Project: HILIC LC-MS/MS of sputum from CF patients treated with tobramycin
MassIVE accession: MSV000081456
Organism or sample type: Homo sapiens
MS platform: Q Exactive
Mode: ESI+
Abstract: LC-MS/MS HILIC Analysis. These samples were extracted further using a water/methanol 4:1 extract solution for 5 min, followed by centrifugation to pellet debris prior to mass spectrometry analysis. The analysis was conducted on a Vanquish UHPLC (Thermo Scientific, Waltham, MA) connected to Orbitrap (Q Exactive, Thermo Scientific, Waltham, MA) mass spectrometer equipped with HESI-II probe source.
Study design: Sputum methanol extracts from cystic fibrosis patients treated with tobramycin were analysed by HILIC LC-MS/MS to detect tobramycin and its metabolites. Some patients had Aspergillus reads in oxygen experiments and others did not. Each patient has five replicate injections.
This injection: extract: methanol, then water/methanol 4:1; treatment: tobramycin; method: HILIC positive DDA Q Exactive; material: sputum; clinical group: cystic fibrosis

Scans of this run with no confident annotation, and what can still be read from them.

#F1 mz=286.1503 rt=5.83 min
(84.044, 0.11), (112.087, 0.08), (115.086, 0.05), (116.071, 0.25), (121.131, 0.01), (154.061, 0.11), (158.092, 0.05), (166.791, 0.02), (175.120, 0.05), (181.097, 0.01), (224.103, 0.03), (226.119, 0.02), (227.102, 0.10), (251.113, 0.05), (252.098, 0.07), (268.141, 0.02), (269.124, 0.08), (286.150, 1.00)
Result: Ion C11H20N5O4+, likely [M+H]+ of C11H19N5O4; structure open. Class: Carboxylic acids and derivatives.
Fragment ions: 286.150 precursor; 269.124 C11H17N4O4+ (loss of NH3); 268.141 C11H18N5O3+ (loss of H2O); 251.113 C11H15N4O3+ (loss of H2O + NH3); 227.102 C10H15N2O4+ (loss of CH5N3); 226.119 C10H16N3O3+ (loss of CH4N2O); 224.103 C10H14N3O3+ (loss of CH6N2O); 181.097 C9H13N2O2+; 175.120 C6H15N4O2+; 158.092 C6H12N3O2+; 154.061 C6H8N3O2+; 116.071 C5H10NO2+; 115.086 C5H11N2O+; 112.087 C5H10N3+; 84.044 C4H6NO+
Chance of each structure for C11H19N5O4 [M+H]+: NC(N)=NCCCC(NC(=O)C1CCC(=O)N1)C(=O)O (18%); something else (82%)

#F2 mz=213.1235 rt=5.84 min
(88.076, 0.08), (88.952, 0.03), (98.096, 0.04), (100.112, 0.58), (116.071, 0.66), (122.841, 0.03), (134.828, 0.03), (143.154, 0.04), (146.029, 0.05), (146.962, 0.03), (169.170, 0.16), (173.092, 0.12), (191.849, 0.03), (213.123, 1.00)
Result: Ion C10H17N2O3+, likely [M+H]+ of C10H16N2O3; structure open. Class: Carboxylic acids and derivatives.
Fragment ions: 213.123 precursor; 173.092 C7H13N2O3+ (loss of C3H4); 116.071 C5H10NO2+ (loss of C5H7NO); 100.112 C6H14N+; 98.096 C6H12N+; 88.076 C4H10NO+
Chance of each structure for C10H16N2O3 [M+H]+: Pro-Pro, O=C(O)C1CCCN1C(=O)C1CCCN1 (45%); something else (55%)

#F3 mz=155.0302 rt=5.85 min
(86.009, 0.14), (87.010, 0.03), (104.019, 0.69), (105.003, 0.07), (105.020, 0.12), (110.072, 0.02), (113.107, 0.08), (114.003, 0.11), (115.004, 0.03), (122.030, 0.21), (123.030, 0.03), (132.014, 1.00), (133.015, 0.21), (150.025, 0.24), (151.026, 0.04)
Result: Likely magnesium adduct ion: MgC4H7N2O3+.

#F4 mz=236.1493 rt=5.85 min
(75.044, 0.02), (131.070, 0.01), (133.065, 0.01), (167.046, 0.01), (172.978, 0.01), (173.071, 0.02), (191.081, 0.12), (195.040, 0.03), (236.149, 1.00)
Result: Low-mass fragments fit 131.070 C6H11O3+, 75.044 C3H7O2+.

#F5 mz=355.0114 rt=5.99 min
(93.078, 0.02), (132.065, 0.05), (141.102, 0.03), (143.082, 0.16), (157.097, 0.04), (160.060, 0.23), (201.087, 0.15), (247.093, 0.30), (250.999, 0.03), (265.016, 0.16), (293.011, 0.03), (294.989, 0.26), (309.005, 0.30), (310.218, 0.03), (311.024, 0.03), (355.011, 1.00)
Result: Precursor loses CH2O2 to 309.005, C2H4O2 to 294.989. Low-mass fragments fit 143.082 C6H11N2O2+, 132.065 C5H10NO3+.

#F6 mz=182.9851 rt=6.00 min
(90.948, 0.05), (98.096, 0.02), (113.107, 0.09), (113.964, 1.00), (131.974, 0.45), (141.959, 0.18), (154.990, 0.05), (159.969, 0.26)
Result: Likely inorganic or metal-containing ion.

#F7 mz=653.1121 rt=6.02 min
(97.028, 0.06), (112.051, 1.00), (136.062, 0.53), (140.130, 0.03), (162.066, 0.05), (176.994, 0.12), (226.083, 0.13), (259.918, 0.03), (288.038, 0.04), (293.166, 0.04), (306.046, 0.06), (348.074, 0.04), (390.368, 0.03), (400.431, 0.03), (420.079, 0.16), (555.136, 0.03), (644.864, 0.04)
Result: [M+H]+ of C19H26N8O14P2; a weak lead is Nc1ccn(C2OC(COP(=O)(O)OC3C(COP(=O)(O)O)OC(n4cnc5c(N)ncnc54)C3O)C(O)C2O)c(=O)n1 or something close to it. Class: Pyrimidine nucleotides.
Fragment ions: 176.994 C5H6O5P+; 136.062 C5H6N5+; 112.051 C4H6N3O+; 97.028 C5H5O2+
Chance of each structure for C19H26N8O14P2 [M+H]+: Nc1ccn(C2OC(COP(=O)(O)OC3C(CO)OC(n4cnc5c(N)ncnc54)C3OP(=O)(O)O)C(O)C2O)c(=O)n1 (11%); Nc1ccn(C2OC(COP(=O)(O)OC3C(COP(=O)(O)O)OC(n4cnc5c(N)ncnc54)C3O)C(O)C2O)c(=O)n1 (10%); Nc1ccn(C2OC(COP(=O)(O)OC3C(CO)OC(n4cnc5c(N)ncnc54)C3O)C(OP(=O)(O)O)C2O)c(=O)n1 (7%); Nc1ccn(C2OC(COP(=O)(O)OC3C(O)C(COP(=O)(O)O)OC3n3cnc4c(N)ncnc43)C(O)C2O)c(=O)n1 (3%); something else (69%)

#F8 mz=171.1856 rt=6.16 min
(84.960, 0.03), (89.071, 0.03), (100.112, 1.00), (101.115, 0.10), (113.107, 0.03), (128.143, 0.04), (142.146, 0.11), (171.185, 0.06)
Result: Ion C10H23N2+, likely [M+H]+ of C10H22N2; structure open.
Fragment ions: 171.185 precursor; 100.112 C6H14N+ (loss of C4H9N)

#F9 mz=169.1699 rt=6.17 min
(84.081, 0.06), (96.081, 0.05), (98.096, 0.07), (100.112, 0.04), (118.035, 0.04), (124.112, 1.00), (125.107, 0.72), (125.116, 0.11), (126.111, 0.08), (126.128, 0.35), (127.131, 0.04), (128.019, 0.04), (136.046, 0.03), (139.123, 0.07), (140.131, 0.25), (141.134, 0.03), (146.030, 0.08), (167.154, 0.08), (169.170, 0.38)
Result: Ion C10H21N2+, likely [M+H]+ of C10H20N2; structure open.
Fragment ions: 169.170 precursor; 139.123 C8H15N2+ (loss of C2H6); 126.128 C8H16N+ (loss of C2H5N); 125.107 C7H13N2+ (loss of C3H8); 124.112 C8H14N+ (loss of C2H7N); 100.112 C6H14N+ (loss of C4H7N); 98.096 C6H12N+ (loss of C4H9N); 96.081 C6H10N+ (loss of C4H11N); 84.081 C5H10N+ (loss of C5H11N)

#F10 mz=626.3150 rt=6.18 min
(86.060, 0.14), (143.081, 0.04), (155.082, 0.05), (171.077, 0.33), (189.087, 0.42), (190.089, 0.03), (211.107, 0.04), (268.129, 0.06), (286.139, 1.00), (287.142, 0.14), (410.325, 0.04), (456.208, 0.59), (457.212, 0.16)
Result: Best ion formula, uncertain: C27H44N7O10+.
Fragment ions: 456.208 C19H30N5O8+; 286.139 C12H20N3O5+; 268.129 C12H18N3O4+; 189.087 C7H13N2O4+; 171.077 C7H11N2O3+; 155.082 C7H11N2O2+; 143.081 C6H11N2O2+; 86.060 C4H8NO+

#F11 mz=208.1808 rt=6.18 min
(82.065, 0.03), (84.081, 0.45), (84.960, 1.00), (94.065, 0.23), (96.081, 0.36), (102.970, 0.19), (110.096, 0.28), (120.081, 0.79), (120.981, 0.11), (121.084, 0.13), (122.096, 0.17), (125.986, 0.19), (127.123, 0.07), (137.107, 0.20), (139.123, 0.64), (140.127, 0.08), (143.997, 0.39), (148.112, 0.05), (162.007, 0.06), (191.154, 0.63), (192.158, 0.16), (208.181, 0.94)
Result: Best ion formula, uncertain: C12H22N3+. This ion alone may not settle the call.
Fragment ions: 208.181 precursor; 191.154 C12H19N2+ (loss of NH3); 148.112 C10H14N+ (loss of C2H8N2); 139.123 C8H15N2+ (loss of C4H7N); 137.107 C8H13N2+ (loss of C4H9N); 127.123 C7H15N2+ (loss of C5H7N); 122.096 C8H12N+ (loss of C4H10N2); 120.081 C8H10N+ (loss of C4H12N2); 110.096 C7H12N+ (loss of C5H10N2); 96.081 C6H10N+; 94.065 C6H8N+; 84.081 C5H10N+

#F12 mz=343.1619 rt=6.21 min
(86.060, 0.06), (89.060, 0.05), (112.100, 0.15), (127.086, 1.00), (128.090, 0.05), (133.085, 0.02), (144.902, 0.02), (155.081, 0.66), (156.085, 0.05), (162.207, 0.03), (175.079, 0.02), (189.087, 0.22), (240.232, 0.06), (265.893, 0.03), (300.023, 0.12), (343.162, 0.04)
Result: Ion C14H23N4O6+, likely [M+H]+ of C14H22N4O6; structure open.
Fragment ions: 343.162 precursor; 189.087 C7H13N2O4+; 155.081 C7H11N2O2+; 127.086 C6H11N2O+; 89.060 C4H9O2+; 86.060 C4H8NO+
Chance of each structure for C14H22N4O6 [M+H]+: NCC(=O)N1CCCC1C(=O)N1CC(O)CC1C(=O)NCC(=O)O (in silico) (16%); NCC(=O)N1CCCC1C(=O)N1CCC(O)C1C(=O)NCC(=O)O (in silico) (4%); something else (80%)

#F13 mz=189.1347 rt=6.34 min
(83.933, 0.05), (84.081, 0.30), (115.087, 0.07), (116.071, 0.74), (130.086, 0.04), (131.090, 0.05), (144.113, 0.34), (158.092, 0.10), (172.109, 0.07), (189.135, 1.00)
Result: [M+H]+ of C7H16N4O2; best candidate, uncertain: Targinine, CNC(=N)NCCCC(N)C(=O)O. Class: Carboxylic acids and derivatives.
Fragment ions: 189.135 precursor; 172.109 C7H14N3O2+ (loss of NH3); 158.092 C6H12N3O2+ (loss of CH5N); 144.113 C6H14N3O+ (loss of CH3NO); 130.086 C6H12NO2+ (loss of CH5N3); 116.071 C5H10NO2+ (loss of C2H7N3); 115.087 C5H11N2O+ (loss of C2H6N2O); 84.081 C5H10N+
Chance of each structure for C7H16N4O2 [M+H]+: Targinine, CNC(=N)NCCCC(N)C(=O)O (61%); something else (39%)

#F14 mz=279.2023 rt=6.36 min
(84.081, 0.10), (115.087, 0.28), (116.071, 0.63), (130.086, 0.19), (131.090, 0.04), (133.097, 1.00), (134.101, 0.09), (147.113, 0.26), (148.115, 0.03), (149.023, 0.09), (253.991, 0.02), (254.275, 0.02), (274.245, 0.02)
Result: Formula candidates: C11H27N4O4+ (78% of fragment height). Low-mass fragments fit 147.113 C6H15N2O2+, 133.097 C5H13N2O2+, 130.086 C6H12NO2+, 116.071 C5H10NO2+, 115.087 C5H11N2O+, 84.081 C5H10N+.

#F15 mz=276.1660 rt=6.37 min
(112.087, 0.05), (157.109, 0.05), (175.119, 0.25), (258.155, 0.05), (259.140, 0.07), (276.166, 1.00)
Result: Ion C10H22N5O4+, likely [M+H]+ of C10H21N5O4; structure open. Class: Carboxylic acids and derivatives.
Fragment ions: 276.166 precursor; 259.140 C10H19N4O4+ (loss of NH3); 258.155 C10H20N5O3+ (loss of H2O); 175.119 C6H15N4O2+; 157.109 C6H13N4O+; 112.087 C5H10N3+
Chance of each structure for C10H21N5O4 [M+H]+: CC(O)C(N)C(=O)NC(CCCN=C(N)N)C(=O)O (42%); Arginylthreonine, CC(O)C(NC(=O)C(N)CCCNC(=N)N)C(=O)O (6%); something else (52%)

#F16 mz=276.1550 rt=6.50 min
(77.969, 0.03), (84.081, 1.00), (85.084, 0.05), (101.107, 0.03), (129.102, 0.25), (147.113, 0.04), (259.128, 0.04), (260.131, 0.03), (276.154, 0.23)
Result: [M+H]+ of C11H21N3O5; a weak lead is lysylglutamic acid, NCCCCC(N)C(=O)NC(CCC(=O)O)C(=O)O or something close to it. Class: Carboxylic acids and derivatives.
Fragment ions: 276.154 precursor; 259.128 C11H19N2O5+ (loss of NH3); 129.102 C6H13N2O+; 84.081 C5H10N+
Chance of each structure for C11H21N3O5 [M+H]+: lysylglutamic acid, NCCCCC(N)C(=O)NC(CCC(=O)O)C(=O)O (52%); gamma-Glutamyllysine, NCCCCC(NC(=O)CCC(N)C(=O)O)C(=O)O (3%); something else (45%)

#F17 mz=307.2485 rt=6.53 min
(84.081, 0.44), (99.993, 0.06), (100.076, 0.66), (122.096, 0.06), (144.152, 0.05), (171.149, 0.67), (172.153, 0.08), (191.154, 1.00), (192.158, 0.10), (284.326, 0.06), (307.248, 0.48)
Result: Formula candidates: C17H31N4O+ (73% of fragment height). Low-mass fragments fit 122.096 C8H12N+, 100.076 C5H10NO+, 84.081 C5H10N+. Possible markers: 84.081 (lysine or pipecolate immonium).

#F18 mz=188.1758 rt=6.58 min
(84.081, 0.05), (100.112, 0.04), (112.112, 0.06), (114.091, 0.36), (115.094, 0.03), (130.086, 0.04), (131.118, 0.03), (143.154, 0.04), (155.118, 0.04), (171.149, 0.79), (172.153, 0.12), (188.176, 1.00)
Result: Likely N8-Acetylspermidine, CC(=O)NCCCCNCCCN (C9H21N3O, [M+H]+). Class: Carboximidic acids and derivatives.
Fragment ions: 188.176 precursor; 171.149 C9H19N2O+ (loss of NH3); 143.154 C8H19N2+ (loss of CH3NO); 131.118 C6H15N2O+ (loss of C3H7N); 114.091 C6H12NO+ (loss of C3H10N2); 112.112 C7H14N+ (loss of C2H8N2O); 100.112 C6H14N+ (loss of C3H8N2O); 84.081 C5H10N+
Chance of each structure for C9H21N3O [M+H]+: N8-Acetylspermidine, CC(=O)NCCCCNCCCN (80%); something else (20%)

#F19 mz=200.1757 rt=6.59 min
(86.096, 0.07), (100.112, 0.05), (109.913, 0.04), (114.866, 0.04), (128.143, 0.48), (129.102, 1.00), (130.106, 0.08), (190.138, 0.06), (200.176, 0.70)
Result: Best ion formula, uncertain: C10H22N3O+.
Fragment ions: 200.176 precursor; 129.102 C6H13N2O+ (loss of C4H9N); 128.143 C8H18N+ (loss of C2H4N2O); 100.112 C6H14N+; 86.096 C5H12N+

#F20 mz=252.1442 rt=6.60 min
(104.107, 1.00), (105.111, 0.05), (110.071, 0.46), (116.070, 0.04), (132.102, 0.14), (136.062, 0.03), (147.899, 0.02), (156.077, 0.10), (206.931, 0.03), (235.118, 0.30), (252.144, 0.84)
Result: Ion C10H22NO6+, likely [M]+ of C10H22NO6; structure open. A better scan would help confirm this.
Fragment ions: 252.144 precursor; 235.118 C10H19O6+ (loss of NH3); 132.102 C6H14NO2+; 104.107 C5H14NO+
Chance of each structure for C10H22NO6 [M]+: C[N+](C)(C)CCOC(=O)C(O)C(O)C(O)CO (in silico) (14%); something else (86%)

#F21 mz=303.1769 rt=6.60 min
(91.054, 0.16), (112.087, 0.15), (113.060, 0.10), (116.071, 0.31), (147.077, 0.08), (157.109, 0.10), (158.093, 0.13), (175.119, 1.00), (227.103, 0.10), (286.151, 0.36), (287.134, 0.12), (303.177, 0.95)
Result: Formula candidates: C11H23N6O4+ (93% of fragment height). The first would be C11H22N6O4 as [M+H]+. Assuming C11H23N6O4+: main product ions: 286.151 C11H20N5O4+, 175.119 C6H15N4O2+, 158.093 C6H12N3O2+, 157.109 C6H13N4O+, 147.077 C5H11N2O3+, 116.071 C5H10NO2+, 113.060 C6H9O2+, 112.087 C5H10N3+, 91.054 C7H7+. Precursor loses NH3 to 286.151.

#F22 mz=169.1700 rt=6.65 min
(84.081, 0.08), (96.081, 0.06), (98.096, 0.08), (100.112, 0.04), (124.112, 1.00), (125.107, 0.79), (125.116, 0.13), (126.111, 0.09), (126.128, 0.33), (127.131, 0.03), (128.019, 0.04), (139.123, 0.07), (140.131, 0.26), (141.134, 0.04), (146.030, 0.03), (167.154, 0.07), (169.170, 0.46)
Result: Ion C10H21N2+, likely [M+H]+ of C10H20N2; structure open.
Fragment ions: 169.170 precursor; 139.123 C8H15N2+ (loss of C2H6); 126.128 C8H16N+ (loss of C2H5N); 125.107 C7H13N2+ (loss of C3H8); 124.112 C8H14N+ (loss of C2H7N); 98.096 C6H12N+ (loss of C4H9N); 96.081 C6H10N+ (loss of C4H11N); 84.081 C5H10N+ (loss of C5H11N)
